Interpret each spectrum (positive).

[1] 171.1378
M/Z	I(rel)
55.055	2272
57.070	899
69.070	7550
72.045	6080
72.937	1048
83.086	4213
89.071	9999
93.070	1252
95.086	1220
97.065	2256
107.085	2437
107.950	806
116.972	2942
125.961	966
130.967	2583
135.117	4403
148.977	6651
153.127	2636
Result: Likely formula C10H18O2 ([M+H]+, ion C10H19O2+). tR 421 s.

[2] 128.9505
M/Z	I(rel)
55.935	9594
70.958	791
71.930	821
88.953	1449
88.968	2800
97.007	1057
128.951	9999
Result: Reads as inorganic or metal-containing ion. tR 237 s.

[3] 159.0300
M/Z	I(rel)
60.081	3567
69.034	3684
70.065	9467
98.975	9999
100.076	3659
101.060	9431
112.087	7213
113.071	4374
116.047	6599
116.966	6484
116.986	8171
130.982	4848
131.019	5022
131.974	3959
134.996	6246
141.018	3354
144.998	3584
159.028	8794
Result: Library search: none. Formula: undetermined. Fragments with one fitting formula: 141.018 C6H5O4+, 69.034 C4H5O+. tR 20 s.

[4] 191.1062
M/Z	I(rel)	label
74.898	502
105.070	870	C8H9+ (loss of C4H6O2)
115.054	493	C9H7+ (loss of C3H8O2)
118.041	556
121.064	494
127.894	612
131.049	1301	C9H7O+ (loss of C3H8O)
131.085	553	C10H11+ (loss of C2H4O2)
133.065	9999	C9H9O+ (loss of C3H6O)
145.101	1262	C11H13+ (loss of CH2O2)
148.052	890
163.075	2065	C10H11O2+ (loss of C2H4)
165.900	511
191.107	3940	precursor
Result: Best ion formula, uncertain: C12H15O2+. This scan alone may not settle the call. tR 204 s.

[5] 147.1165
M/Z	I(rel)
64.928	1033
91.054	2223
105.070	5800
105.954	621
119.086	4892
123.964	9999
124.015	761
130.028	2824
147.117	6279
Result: Best ion formula, uncertain: C11H15+. tR 344 s.

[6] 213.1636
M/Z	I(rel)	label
83.086	875	C6H11+
88.075	1467
93.069	895	C7H9+
95.085	598	C7H11+
105.070	795	C8H9+
114.003	633
119.086	873	C9H11+ (loss of C7H10)
124.913	685
149.940	1187
157.102	835	C12H13+ (loss of C4H8)
171.117	1191	C13H15+ (loss of C3H6)
213.163	9999	precursor
Result: Best ion formula, uncertain: C16H21+. tR 295 s.

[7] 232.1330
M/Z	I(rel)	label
59.961	420
84.960	616
111.844	442
188.071	752	C11H10NO2+ (loss of C3H8)
203.094	5405	C12H13NO2+•
204.102	1099	C12H14NO2+ (loss of C2H4)
232.133	9999	precursor
Result: [M+H]+ of C14H17NO2, probably 7-Diethylamino-4-methylcoumarin, CCN(CC)c1ccc2c(C)cc(=O)oc2c1. Class: Coumarins and derivatives. tR 318 s.
Structure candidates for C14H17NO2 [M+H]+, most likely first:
7-Diethylamino-4-methylcoumarin, CCN(CC)c1ccc2c(C)cc(=O)oc2c1: 84%
not listed: 16%

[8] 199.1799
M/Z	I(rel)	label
63.013	547
74.097	9999	C4H12N+
91.054	4267	C7H7+
100.076	1125	C5H10NO+ (loss of C6H13N)
117.960	1094
188.145	827
199.180	3183	precursor
Result: Likely formula C11H22N2O ([M+H]+, ion C11H23N2O+). Class: Organic carbonic acids and derivatives. tR 550 s.
Structure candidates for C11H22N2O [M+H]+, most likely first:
3-cyclohexyl-1,1-diethylurea, CCN(CC)C(=O)NC1CCCCC1: 20%
not listed: 80%

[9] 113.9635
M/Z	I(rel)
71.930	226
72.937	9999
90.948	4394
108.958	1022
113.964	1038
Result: Probably not a sample metabolite as such: iron adduct ion, FeC2H4NO+. tR 198 s.

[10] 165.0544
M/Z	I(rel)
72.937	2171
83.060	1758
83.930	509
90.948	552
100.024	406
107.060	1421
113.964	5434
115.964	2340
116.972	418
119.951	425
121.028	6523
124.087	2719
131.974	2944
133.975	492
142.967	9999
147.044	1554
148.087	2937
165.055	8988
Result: Best ion formula, uncertain: C9H9O3+. Much of the strong signal is not assigned to this ion. tR 360 s.

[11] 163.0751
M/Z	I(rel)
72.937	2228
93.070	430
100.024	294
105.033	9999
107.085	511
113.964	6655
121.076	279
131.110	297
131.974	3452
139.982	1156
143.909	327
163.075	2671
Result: Ion formula C10H11O2+; adduct and structure open. tR 340 s.

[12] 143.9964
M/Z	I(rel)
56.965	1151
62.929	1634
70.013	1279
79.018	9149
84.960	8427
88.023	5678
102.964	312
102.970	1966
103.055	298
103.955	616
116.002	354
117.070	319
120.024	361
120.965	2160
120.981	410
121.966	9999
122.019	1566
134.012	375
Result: Reads as inorganic or metal-containing ion. This scan alone may not settle the call. tR 396 s.

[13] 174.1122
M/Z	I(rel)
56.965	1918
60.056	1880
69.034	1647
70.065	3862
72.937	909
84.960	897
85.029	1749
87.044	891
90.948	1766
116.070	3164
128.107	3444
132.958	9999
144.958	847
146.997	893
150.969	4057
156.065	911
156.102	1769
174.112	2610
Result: Likely formula C8H15NO3 ([M+H]+, ion C8H16NO3+). tR 21 s.

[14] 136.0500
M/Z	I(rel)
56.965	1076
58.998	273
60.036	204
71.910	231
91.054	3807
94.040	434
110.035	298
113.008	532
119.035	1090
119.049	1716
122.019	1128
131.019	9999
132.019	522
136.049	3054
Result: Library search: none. Formula: undetermined. Fragments with one fitting formula: 91.054 C7H7+. tR 18 s.

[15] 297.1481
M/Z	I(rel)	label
96.880	711
107.049	4231	C7H7O+
133.065	9999	C9H9O+
150.156	597
212.078	727
232.928	2734
250.938	1107
Result: Best ion formula, uncertain: C19H21O3+. tR 234 s.

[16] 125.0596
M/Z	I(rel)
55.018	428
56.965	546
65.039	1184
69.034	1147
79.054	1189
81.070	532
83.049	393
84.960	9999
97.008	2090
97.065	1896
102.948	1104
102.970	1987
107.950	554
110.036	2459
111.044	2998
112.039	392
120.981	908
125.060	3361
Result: Likely formula C7H8O2 ([M+H]+, ion C7H9O2+). tR 48 s.

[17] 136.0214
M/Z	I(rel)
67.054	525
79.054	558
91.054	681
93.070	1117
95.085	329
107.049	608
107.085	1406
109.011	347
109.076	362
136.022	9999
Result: Best ion formula, uncertain: C7H6NS+. This spectrum alone may not be enough to confirm it. tR 251 s.

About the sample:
Source: Homo sapiens
Acquired on: Q Exactive
Method: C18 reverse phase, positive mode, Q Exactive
Material: stool
Time: visit 1
Extract: ethanol-water (9:1)
Treatment: sleep restriction/sleep loss
Study: ONR Primary - Stool
Tags: metabolomics, GNPS, Humans, Sleep
Accession: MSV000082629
